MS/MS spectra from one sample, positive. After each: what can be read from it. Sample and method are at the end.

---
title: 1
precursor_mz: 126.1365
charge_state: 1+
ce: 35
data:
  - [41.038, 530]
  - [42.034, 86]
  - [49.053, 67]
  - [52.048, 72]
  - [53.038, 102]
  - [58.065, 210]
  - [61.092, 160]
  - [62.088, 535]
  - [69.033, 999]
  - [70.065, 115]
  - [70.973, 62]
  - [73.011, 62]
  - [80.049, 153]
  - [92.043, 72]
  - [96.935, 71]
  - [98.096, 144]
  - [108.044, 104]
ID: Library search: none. No formula scored well. Retention time: 11.2 min.

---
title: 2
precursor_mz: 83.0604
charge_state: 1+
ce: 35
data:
  - [42.034, 999, "C2H4N+"]
  - [83.060, 121, "C4H7N2+ (precursor)"]
ID: Composition C4H7N2+; not identified further. Retention time: 11.2 min.

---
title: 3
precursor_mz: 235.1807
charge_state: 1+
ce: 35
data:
  - [58.065, 41, "C3H8N+"]
  - [86.096, 999, "C5H12N+"]
ID: Ion C14H23N2O+, likely [M+H]+ of C14H22N2O; structure open. Retention time: 11.2 min.

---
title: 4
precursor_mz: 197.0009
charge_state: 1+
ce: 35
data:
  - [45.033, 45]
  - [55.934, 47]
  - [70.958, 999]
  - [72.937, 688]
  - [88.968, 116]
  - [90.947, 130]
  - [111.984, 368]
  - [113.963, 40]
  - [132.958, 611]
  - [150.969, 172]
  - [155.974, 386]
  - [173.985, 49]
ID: Likely inorganic or metal-containing ion. Retention time: 11.3 min.

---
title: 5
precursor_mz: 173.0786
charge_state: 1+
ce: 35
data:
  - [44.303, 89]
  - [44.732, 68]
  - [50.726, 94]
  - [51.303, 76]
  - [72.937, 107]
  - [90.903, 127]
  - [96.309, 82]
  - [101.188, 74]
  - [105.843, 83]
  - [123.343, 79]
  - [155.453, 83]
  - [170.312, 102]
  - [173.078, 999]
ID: Tentative composition C6H14NaO4+. A better scan would help confirm this. Retention time: 11.3 min.

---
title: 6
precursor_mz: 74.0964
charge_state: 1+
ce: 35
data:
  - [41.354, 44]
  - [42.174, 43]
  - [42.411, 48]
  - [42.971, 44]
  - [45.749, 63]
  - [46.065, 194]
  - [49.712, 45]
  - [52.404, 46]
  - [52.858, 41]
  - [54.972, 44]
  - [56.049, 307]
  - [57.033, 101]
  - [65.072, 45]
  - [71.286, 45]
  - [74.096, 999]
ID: Composition C4H12N+; not identified further. Retention time: 11.3 min.

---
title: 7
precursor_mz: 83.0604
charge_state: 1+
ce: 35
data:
  - [42.034, 999, "C2H4N+"]
  - [83.060, 126, "C4H7N2+ (precursor)"]
ID: Composition C4H7N2+; not identified further. Retention time: 11.3 min.

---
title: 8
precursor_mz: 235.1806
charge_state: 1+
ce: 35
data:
  - [58.065, 40, "C3H8N+"]
  - [86.096, 999, "C5H12N+"]
ID: Ion C14H23N2O+, likely [M+H]+ of C14H22N2O; structure open. Retention time: 11.3 min.

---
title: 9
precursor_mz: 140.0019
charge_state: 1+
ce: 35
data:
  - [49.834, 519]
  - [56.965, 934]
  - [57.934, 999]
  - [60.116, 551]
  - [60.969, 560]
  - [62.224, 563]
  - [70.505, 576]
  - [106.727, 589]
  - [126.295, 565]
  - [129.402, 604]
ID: Likely inorganic or metal-containing ion. A better scan would help confirm this. Retention time: 11.4 min.

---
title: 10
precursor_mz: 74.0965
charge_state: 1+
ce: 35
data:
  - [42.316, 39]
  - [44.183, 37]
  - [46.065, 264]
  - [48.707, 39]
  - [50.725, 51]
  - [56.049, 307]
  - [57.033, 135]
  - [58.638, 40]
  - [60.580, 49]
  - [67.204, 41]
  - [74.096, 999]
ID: Composition C4H12N+; not identified further. Retention time: 11.4 min.

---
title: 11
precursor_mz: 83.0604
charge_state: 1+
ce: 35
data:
  - [42.034, 999, "C2H4N+"]
  - [83.060, 113, "C4H7N2+ (precursor)"]
ID: Composition C4H7N2+; not identified further. Retention time: 11.4 min.

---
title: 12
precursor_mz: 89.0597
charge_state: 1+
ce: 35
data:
  - [44.049, 100]
  - [45.033, 999, "C2H5O+"]
  - [45.601, 77]
  - [49.283, 65]
  - [63.391, 72]
  - [71.381, 76]
  - [72.044, 158]
ID: Composition C4H9O2+; not identified further. May be an in-source fragment. Retention time: 11.4 min.

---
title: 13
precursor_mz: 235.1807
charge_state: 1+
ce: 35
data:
  - [58.065, 40, "C3H8N+"]
  - [86.096, 999, "C5H12N+"]
ID: Ion C14H23N2O+, likely [M+H]+ of C14H22N2O; structure open. Retention time: 11.4 min.

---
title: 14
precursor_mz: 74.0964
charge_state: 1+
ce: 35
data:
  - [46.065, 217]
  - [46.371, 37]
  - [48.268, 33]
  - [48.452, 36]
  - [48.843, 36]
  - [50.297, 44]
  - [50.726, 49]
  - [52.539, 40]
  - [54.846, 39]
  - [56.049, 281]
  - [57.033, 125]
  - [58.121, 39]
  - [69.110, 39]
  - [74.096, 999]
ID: Composition C4H12N+; not identified further. Retention time: 11.5 min.

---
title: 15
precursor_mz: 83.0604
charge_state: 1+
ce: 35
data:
  - [42.034, 999, "C2H4N+"]
  - [83.060, 110, "C4H7N2+ (precursor)"]
ID: Composition C4H7N2+; not identified further. Retention time: 11.5 min.

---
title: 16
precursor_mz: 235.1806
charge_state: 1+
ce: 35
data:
  - [86.096, 999, "C5H12N+"]
ID: Ion C14H23N2O+, likely [M+H]+ of C14H22N2O; structure open. Retention time: 11.5 min.

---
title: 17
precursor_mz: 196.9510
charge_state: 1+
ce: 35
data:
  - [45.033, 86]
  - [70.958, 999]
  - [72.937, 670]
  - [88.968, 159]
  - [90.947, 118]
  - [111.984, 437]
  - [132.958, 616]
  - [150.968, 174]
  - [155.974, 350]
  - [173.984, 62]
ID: Likely inorganic or metal-containing ion. The spectrum may be mixed. Retention time: 11.5 min.

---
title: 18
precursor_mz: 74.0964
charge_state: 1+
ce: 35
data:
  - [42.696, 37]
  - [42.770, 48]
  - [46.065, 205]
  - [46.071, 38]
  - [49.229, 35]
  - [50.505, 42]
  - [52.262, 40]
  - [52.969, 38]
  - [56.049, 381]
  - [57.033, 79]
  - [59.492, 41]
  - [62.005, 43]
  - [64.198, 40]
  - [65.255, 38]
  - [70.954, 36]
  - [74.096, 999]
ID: Composition C4H12N+; not identified further. Retention time: 11.6 min.

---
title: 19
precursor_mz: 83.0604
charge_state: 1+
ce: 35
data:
  - [42.034, 999, "C2H4N+"]
  - [83.060, 109, "C4H7N2+ (precursor)"]
ID: Composition C4H7N2+; not identified further. Retention time: 11.6 min.

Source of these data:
Organism or sample type: Homo sapiens
Acquired on: Thermo Orbitrap Fusion Lumos Tribrid
Material: bone marrow serum
Clinical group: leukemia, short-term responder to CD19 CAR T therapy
Time: day 28 after CAR T infusion
Method: HILIC positive
Treatment: CD19 CAR T cell therapy
This injection: sample source: Bone marrow serum
Study: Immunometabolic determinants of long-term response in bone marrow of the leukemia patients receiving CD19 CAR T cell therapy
